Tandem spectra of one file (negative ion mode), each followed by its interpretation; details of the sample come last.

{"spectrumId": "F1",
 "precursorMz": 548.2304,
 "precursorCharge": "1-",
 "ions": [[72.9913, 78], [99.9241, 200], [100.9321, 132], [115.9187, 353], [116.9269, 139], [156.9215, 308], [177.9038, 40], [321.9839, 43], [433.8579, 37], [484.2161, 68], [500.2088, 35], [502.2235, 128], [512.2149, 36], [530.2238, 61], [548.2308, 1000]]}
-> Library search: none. No confident formula. Mass differences fit CH2O2 to 502.2235. Retention time: 4.8 min. CE 30.

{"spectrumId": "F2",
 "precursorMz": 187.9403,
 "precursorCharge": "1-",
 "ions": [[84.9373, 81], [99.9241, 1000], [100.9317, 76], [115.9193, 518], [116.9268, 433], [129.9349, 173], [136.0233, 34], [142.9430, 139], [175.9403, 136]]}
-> Likely inorganic or metal-containing ion. Retention time: 4.8 min. CE 30.

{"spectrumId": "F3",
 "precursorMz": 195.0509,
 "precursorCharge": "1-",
 "ions": [[80.9453, 14], [110.0344, 18, "C4H4N3O-"], [135.9278, 15], [137.0218, 18], [160.8411, 65], [161.7995, 16], [176.8944, 17], [180.0273, 408, "C6H4N4O3-•"], [195.0510, 1000, "C7H7N4O3- (precursor)"]]}
-> [M-H]- of C7H8N4O3; best candidate, uncertain: 1,7-dimethyluric acid, Cn1c(=O)[nH]c2[nH]c(=O)n(C)c2c1=O. Likely class: Imidazopyrimidines. Retention time: 4.6 min. CE 30.
Possible structures for C7H8N4O3 [M-H]- (probability): 1,7-dimethyluric acid, Cn1c(=O)[nH]c2[nH]c(=O)n(C)c2c1=O, p=57%; 6,8-dihydroxy-3,7-dimethylpurin-2-one, Cn1c(=O)[nH]c(=O)c2c1[nH]c(=O)n2C, p=7%; 1,3-dimethyluric acid, Cn1c(=O)c2[nH]c(=O)[nH]c2n(C)c1=O, p=5%; not listed, p=31%

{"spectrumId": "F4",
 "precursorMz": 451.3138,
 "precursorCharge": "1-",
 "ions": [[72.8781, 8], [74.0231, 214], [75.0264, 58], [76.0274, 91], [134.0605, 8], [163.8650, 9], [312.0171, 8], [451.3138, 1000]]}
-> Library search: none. Formula candidates: C25H43N2O5- (62% of fragment height). Retention time: 4.8 min. CE 30.

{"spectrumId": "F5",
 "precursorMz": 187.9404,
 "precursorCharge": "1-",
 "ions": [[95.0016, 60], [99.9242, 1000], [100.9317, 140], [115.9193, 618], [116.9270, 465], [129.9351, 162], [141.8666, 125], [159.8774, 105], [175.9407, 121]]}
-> Likely inorganic or metal-containing ion. Retention time: 4.6 min. CE 30.

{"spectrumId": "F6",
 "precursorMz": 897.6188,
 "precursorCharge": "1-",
 "ions": [[74.0231, 103, "C2H4NO2-"], [448.3047, 1000]]}
-> Ion formula probably C52H85N2O10-. Retention time: 4.8 min. CE 30.

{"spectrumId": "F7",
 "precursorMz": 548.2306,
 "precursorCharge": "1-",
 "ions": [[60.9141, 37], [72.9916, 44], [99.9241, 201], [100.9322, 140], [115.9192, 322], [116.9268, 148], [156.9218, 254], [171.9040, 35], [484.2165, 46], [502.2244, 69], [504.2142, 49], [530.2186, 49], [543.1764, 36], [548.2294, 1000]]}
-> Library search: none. No confident formula. Mass differences fit H2O to 530.2186, CH2O2 to 502.2244. Retention time: 4.8 min. CE 30.

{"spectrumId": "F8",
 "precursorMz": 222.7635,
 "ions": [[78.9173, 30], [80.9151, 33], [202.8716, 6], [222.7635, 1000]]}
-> Likely inorganic or metal-containing ion. A better scan would help confirm this. Retention time: 4.6 min. CE 30.

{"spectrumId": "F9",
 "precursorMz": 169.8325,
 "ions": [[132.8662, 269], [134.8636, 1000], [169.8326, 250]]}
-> Likely inorganic or metal-containing ion. Retention time: 4.7 min. CE 30.

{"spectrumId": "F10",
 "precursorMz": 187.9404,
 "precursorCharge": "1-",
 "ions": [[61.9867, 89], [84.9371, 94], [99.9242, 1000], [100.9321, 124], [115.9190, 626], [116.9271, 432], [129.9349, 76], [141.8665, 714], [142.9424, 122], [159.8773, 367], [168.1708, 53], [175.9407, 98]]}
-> Likely inorganic or metal-containing ion. Retention time: 4.7 min. CE 30.

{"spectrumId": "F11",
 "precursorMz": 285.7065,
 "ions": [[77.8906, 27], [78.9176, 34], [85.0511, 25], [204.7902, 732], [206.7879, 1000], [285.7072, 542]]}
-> Likely inorganic or metal-containing ion. Retention time: 4.6 min. CE 30.

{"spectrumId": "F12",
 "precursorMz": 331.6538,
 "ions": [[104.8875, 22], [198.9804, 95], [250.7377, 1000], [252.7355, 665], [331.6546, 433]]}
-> Likely inorganic or metal-containing ion. Retention time: 4.6 min. CE 30.

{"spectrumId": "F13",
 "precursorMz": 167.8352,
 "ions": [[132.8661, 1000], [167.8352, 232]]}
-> Likely inorganic or metal-containing ion. Retention time: 4.7 min. CE 30.

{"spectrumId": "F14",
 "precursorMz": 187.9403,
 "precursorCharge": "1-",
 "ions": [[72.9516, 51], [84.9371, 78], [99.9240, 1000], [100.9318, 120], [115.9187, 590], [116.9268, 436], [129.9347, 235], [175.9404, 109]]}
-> Likely inorganic or metal-containing ion. Retention time: 4.8 min. CE 30.

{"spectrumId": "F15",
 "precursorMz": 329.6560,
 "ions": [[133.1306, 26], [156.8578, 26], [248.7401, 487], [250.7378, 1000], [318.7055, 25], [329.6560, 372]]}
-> Likely inorganic or metal-containing ion. Retention time: 4.6 min. CE 30.

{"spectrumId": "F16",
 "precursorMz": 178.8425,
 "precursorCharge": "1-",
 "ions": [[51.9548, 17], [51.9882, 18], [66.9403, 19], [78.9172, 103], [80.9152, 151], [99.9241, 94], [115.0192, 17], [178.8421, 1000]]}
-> Likely inorganic or metal-containing ion. The spectrum may be mixed. Retention time: 4.6 min. CE 30.

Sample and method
Organism: Homo sapiens
Mass spectrometer: Thermo Q Exactive Plus Orbitrap
Preparation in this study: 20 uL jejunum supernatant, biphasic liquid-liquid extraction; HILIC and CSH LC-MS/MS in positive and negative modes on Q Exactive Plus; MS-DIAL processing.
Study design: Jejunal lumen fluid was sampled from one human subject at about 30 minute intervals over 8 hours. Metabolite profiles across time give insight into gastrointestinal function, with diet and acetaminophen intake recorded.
Sample metadata: material: jejunum lumen supernatant; method: HILIC, negative mode; time: time point 3; factor: Time point 3
Data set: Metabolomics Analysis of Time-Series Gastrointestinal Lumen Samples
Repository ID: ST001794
